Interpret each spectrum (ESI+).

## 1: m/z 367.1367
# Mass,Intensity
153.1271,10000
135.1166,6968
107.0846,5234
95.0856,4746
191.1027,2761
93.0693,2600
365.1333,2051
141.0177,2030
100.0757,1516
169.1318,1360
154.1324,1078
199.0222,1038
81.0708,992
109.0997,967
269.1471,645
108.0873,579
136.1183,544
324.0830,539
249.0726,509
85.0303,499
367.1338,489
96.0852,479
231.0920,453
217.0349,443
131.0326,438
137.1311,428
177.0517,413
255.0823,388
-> Neutral losses: C6H8O6 to 191.1027. Small ions: 81.0708 C6H9+. RT 189 s.

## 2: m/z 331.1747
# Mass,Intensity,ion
109.1006,10000,C8H13+
147.1163,6211,C11H15+
105.0700,4255,C8H9+
161.1315,3560,C12H17+
127.1111,3557,C8H15O+
149.0591,3311,C9H9O2+
149.1317,3005,C11H17+
165.1278,2927,C11H17O+
81.0705,2747,C6H9+
141.0177,2710,C6H5O4+
159.1160,2561,C12H15+
189.1260,2283,C13H17O+
119.0856,2118,C9H11+
185.1326,2021,C14H17+
201.1262,1824,C14H17O+
93.0698,1777,C7H9+
135.1163,1753,C10H15+
213.1272,1705,C15H17O+
145.1010,1631,C11H13+
95.0857,1564,C7H11+
171.1157,1422,C13H15+
173.1319,1379,C13H17+
202.1336,1375,
143.0846,1371,C11H11+
107.0853,1339,C8H11+
137.1328,1290,C10H17+
121.0997,1278,C9H13+
277.1431,1190,C16H21O4+ (loss of 3 H2O)
-> Ion formula probably C16H27O7+. Another ion of the same compound would help confirm this. (p = 0.62). RT 225 s.

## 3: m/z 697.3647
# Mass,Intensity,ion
313.1650,10000,C16H25O6+
295.1534,8896,C16H23O5+
139.1479,6045,C10H19+
277.1427,5269,C16H21O4+
147.0278,4246,C5H7O5+
137.1325,3398,C10H17+
193.0334,2847,C6H9O7+
83.0865,2158,C6H11+
314.1681,2006,
331.1758,1947,C16H27O7+
147.1167,1829,C11H15+
141.0180,1760,C6H5O4+
259.1324,1702,C16H19O3+
155.1427,1526,C10H19O+
296.1556,1478,
161.1324,1417,C12H17+
165.1269,1279,C11H17O+
203.1417,1235,C14H19O+
149.1321,1234,C11H17+
278.1455,1119,
119.0335,953,C4H7O4+
165.0402,912,C5H9O6+
213.1273,897,C15H17O+
177.0376,890,C6H9O6+
159.0290,883,C6H7O5+
231.1388,871,C15H19O2+
233.1535,844,C15H21O2+
241.1222,833,C16H17O2+
-> Ion formula probably C32H57O16+. (p = 0.53). RT 226 s.

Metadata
Species: Homo sapiens
Instrument: impact
This injection: clinical group: type 1 diabetes; method: C18 RP-UHPLC, positive mode, Bruker Maxis Impact; material: Urine
Dataset: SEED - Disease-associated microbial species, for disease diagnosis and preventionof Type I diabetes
